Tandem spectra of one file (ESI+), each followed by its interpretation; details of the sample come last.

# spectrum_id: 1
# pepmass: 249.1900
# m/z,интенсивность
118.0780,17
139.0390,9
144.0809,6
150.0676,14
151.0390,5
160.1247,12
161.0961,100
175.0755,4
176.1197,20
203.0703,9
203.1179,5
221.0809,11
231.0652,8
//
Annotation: Unknown. Observed at 29.0 min.

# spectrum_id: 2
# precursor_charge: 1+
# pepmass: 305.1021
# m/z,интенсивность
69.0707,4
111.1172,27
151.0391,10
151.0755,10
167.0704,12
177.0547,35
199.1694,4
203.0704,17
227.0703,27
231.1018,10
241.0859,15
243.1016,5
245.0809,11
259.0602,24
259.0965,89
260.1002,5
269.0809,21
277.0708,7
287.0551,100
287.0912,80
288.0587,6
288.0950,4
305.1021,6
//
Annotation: Likely formula C16H16O6 ([M+H]+, ion C16H17O6+). Observed at 29.0 min.
Fragment ions: 69.0707 C5H9+; 151.0391 C8H7O3+; 151.0755 C9H11O2+; 167.0704 C9H11O3+; 177.0547 C10H9O3+; 203.0704 C12H11O3+; 227.0703 C14H11O3+ (C2H6O3 lost); 231.1018 C14H15O3+ (C2H2O3 lost); 241.0859 C15H13O3+ (CH2O2 + H2O lost); 243.1016 C15H15O3+ (CH2O3 lost); 245.0809 C14H13O4+ (C2H4O2 lost); 259.0602 C14H11O5+ (C2H6O lost); 259.0965 C15H15O4+ (CH2O2 lost); 269.0809 C16H13O4+ (2 H2O lost); 277.0708 C14H13O6+ (C2H4 lost); 305.1021 C16H17O6+ (precursor)

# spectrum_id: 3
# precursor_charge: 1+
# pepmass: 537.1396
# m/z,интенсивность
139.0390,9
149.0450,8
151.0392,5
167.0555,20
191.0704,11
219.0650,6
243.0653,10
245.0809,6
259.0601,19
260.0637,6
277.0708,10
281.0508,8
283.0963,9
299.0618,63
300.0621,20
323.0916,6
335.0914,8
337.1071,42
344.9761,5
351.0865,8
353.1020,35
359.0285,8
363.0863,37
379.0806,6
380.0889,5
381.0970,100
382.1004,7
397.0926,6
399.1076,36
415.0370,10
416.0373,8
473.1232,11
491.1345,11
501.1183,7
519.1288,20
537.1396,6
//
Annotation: Likely formula C28H24O11 ([M+H]+, ion C28H25O11+). Observed at 29.0 min.
Fragment ions: 139.0390 C7H7O3+; 149.0450 C5H9O5+; 151.0392 C8H7O3+; 167.0555 C5H11O6+; 191.0704 C11H11O3+; 219.0650 C12H11O4+; 243.0653 C14H11O4+; 245.0809 C14H13O4+; 259.0601 C14H11O5+; 277.0708 C14H13O6+; 281.0508 C9H13O10+; 299.0618 C9H15O11+; 323.0916 C19H15O5+; 335.0914 C20H15O5+; 337.1071 C20H17O5+; 351.0865 C20H15O6+; 353.1020 C20H17O6+; 363.0863 C21H15O6+; 381.0970 C21H17O7+; 397.0926 C21H17O8+; 399.1076 C21H19O8+; 473.1232 C27H21O8+ (CH2O2 + H2O lost); 491.1345 C27H23O9+ (CH2O2 lost); 501.1183 C28H21O9+ (2 H2O lost); 519.1288 C28H23O10+ (H2O lost); 537.1396 C28H25O11+ (precursor)

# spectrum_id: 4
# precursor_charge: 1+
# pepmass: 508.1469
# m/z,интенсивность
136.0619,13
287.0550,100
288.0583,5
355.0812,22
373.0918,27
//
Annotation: Ranked ion formulas (unconfirmed): C24H22N5O8+ 0.10. By mass alone: 136.0619 C5H6N5+. Observed at 29.1 min.

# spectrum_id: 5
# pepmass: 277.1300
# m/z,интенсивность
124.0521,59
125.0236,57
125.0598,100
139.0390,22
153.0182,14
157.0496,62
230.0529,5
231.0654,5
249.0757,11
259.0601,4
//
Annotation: Tentatively Triethyl citrate, CCOC(=O)CC(O)(CC(=O)OCC)C(=O)OCC or a related isomer (C12H20O7, [M+H]+). Observed at 29.1 min.
Chance of each structure for C12H20O7 [M+H]+: 0.37 Triethyl citrate, CCOC(=O)CC(O)(CC(=O)OCC)C(=O)OCC; 0.63 not listed
Fragment ions: 124.0521 C7H8O2+•; 125.0236 C6H5O3+; 125.0598 C7H9O2+; 139.0390 C7H7O3+; 157.0496 C7H9O4+

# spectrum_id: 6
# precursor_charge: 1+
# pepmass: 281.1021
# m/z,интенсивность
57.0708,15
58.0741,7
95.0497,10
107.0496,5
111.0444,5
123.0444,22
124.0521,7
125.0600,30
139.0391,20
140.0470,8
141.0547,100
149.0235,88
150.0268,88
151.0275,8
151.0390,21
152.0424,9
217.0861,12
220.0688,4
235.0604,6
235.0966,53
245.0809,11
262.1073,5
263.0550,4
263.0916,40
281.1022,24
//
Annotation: Ion formula probably C14H17O6+. Observed at 29.1 min.
Fragment ions: 57.0708 C4H9+; 95.0497 C6H7O+; 107.0496 C7H7O+; 111.0444 C6H7O2+; 123.0444 C7H7O2+; 125.0600 C7H9O2+; 139.0391 C7H7O3+; 141.0547 C7H9O3+; 149.0235 C8H5O3+; 151.0390 C8H7O3+; 217.0861 C13H13O3+ (CH2O2 + H2O lost); 235.0604 C12H11O5+ (C2H6O lost); 235.0966 C13H15O4+ (CH2O2 lost); 245.0809 C14H13O4+ (2 H2O lost); 263.0916 C14H15O5+ (H2O lost); 281.1022 C14H17O6+ (precursor)

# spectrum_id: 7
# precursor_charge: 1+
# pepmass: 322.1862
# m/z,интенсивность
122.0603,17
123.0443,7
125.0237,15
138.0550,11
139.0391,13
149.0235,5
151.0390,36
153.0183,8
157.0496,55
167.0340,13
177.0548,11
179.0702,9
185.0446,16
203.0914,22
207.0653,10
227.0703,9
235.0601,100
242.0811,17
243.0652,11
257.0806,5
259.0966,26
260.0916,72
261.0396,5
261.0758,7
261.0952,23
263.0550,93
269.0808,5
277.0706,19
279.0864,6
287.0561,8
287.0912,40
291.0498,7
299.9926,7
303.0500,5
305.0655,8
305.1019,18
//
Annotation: Likely formula C14H24O7 ([M+NH4]+, ion C14H28NO7+). Much of the strong signal is not assigned to this ion. Observed at 29.2 min.

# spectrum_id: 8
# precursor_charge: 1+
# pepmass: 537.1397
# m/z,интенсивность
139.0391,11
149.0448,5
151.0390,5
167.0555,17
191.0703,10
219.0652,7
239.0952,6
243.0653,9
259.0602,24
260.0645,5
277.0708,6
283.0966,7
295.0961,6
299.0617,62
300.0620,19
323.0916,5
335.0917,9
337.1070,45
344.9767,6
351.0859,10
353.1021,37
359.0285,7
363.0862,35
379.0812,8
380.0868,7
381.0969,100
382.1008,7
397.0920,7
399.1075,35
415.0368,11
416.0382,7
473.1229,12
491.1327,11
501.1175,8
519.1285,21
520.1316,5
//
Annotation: Likely formula C28H24O11 ([M+H]+, ion C28H25O11+). Observed at 29.3 min.
Fragment ions: 139.0391 C7H7O3+; 149.0448 C5H9O5+; 151.0390 C8H7O3+; 167.0555 C5H11O6+; 191.0703 C11H11O3+; 219.0652 C12H11O4+; 243.0653 C14H11O4+; 259.0602 C14H11O5+; 277.0708 C14H13O6+; 283.0966 C17H15O4+; 299.0617 C9H15O11+; 323.0916 C19H15O5+; 335.0917 C20H15O5+; 337.1070 C20H17O5+; 353.1021 C20H17O6+; 379.0812 C21H15O7+; 381.0969 C21H17O7+; 397.0920 C21H17O8+; 399.1075 C21H19O8+; 519.1285 C28H23O10+ (H2O lost)

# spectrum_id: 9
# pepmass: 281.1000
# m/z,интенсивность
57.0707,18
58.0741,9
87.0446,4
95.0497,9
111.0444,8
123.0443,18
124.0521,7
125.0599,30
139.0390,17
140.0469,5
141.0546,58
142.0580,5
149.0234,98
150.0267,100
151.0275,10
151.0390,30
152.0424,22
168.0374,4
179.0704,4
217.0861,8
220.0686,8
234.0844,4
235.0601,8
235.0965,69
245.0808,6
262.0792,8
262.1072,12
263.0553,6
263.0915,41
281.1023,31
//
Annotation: Ion formula probably C12H18NaO6+. Another ion of the same compound would help confirm this. Observed at 29.4 min.
Fragment ions: 57.0707 C4H9+; 87.0446 C4H7O2+; 95.0497 C6H7O+; 111.0444 C6H7O2+; 123.0443 C7H7O2+; 125.0599 C7H9O2+; 139.0390 C7H7O3+; 141.0546 C7H9O3+; 149.0234 C8H5O3+; 151.0390 C8H7O3+; 179.0704 C10H11O3+; 281.1023 C12H18NaO6+ (precursor)

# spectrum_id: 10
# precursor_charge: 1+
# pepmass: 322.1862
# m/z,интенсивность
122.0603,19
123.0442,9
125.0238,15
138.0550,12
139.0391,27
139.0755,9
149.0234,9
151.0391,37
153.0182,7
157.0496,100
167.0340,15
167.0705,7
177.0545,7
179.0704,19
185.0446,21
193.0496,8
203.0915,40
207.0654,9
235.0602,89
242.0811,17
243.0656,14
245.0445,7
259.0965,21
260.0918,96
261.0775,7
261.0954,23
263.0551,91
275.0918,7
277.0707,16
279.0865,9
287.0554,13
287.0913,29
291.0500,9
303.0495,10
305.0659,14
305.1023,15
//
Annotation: Likely formula C14H24O7 ([M+NH4]+, ion C14H28NO7+). Much of the strong signal is not assigned to this ion. Observed at 29.4 min.

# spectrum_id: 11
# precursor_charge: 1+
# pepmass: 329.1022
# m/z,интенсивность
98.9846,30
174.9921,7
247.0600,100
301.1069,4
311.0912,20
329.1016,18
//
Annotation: Likely formula C18H16O6 ([M+H]+, ion C18H17O6+). Observed at 29.4 min.
Fragment ions: 247.0600 C13H11O5+ (C5H6O lost); 329.1016 C18H17O6+ (precursor)

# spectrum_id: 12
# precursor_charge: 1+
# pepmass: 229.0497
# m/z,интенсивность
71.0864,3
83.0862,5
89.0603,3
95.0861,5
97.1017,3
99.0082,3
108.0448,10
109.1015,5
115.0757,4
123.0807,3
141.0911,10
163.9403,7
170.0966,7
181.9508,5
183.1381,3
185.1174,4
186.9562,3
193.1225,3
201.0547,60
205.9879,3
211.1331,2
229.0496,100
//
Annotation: Ion formula probably C13H9O4+. Observed at 29.5 min.
Fragment ions: 99.0082 C4H3O3+; 201.0547 C12H9O3+ (CO lost); 229.0496 C13H9O4+ (precursor)

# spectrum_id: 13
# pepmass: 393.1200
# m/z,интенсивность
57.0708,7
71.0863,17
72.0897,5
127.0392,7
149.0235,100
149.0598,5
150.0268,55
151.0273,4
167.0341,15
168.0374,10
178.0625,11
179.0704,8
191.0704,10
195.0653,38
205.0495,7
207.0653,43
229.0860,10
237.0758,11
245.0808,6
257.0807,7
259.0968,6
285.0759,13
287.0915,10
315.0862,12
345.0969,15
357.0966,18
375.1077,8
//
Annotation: Reads as calcium adduct ion (CaC16H23N3O6+). Observed at 29.5 min.

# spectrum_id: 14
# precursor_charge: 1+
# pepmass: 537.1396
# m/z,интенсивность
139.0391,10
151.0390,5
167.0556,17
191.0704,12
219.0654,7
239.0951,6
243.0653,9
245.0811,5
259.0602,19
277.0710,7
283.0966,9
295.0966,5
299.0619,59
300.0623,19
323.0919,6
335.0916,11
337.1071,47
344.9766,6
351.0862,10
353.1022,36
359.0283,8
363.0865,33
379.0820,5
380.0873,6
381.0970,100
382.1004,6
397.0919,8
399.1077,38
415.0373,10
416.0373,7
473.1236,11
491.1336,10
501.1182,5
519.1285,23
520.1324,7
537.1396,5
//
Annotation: Likely formula C28H24O11 ([M+H]+, ion C28H25O11+). Observed at 29.5 min.
Fragment ions: 139.0391 C7H7O3+; 151.0390 C8H7O3+; 167.0556 C5H11O6+; 191.0704 C11H11O3+; 219.0654 C12H11O4+; 243.0653 C14H11O4+; 245.0811 C14H13O4+; 259.0602 C14H11O5+; 277.0710 C14H13O6+; 283.0966 C17H15O4+; 295.0966 C18H15O4+; 299.0619 C9H15O11+; 323.0919 C19H15O5+; 335.0916 C20H15O5+; 337.1071 C20H17O5+; 353.1022 C20H17O6+; 363.0865 C21H15O6+; 379.0820 C21H15O7+; 381.0970 C21H17O7+; 397.0919 C21H17O8+; 399.1077 C21H19O8+; 473.1236 C27H21O8+ (CH2O2 + H2O lost); 491.1336 C27H23O9+ (CH2O2 lost); 501.1182 C28H21O9+ (2 H2O lost); 519.1285 C28H23O10+ (H2O lost); 537.1396 C28H25O11+ (precursor)

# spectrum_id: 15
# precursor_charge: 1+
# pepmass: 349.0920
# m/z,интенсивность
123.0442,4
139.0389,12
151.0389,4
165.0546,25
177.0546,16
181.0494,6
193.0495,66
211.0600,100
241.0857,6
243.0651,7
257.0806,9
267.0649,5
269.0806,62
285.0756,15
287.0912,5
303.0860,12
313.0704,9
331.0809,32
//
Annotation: Likely formula C17H16O8 ([M+H]+, ion C17H17O8+). Observed at 29.6 min.
Fragment ions: 123.0442 C7H7O2+; 139.0389 C7H7O3+; 151.0389 C8H7O3+; 165.0546 C9H9O3+; 177.0546 C10H9O3+; 181.0494 C9H9O4+; 193.0495 C10H9O4+; 211.0600 C10H11O5+; 243.0651 C14H11O4+

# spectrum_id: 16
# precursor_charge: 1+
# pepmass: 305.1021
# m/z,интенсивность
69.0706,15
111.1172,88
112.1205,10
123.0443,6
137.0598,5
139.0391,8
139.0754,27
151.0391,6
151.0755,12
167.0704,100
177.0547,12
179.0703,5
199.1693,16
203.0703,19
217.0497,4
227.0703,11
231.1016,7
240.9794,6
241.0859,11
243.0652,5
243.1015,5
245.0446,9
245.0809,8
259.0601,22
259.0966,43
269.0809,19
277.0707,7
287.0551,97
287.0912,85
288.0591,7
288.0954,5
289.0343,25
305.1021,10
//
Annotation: Likely formula C16H16O6 ([M+H]+, ion C16H17O6+). Observed at 29.6 min.

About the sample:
Sample origin: Aspergillus nidulans
Instrument: Q Exactive
Preparation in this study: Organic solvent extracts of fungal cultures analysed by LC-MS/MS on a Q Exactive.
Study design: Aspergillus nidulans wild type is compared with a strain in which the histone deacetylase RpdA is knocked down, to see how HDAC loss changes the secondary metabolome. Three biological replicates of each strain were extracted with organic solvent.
Run details: strain: FGSC A4; extract: organic solvent extract; genotype: rpdA knockdown
Project: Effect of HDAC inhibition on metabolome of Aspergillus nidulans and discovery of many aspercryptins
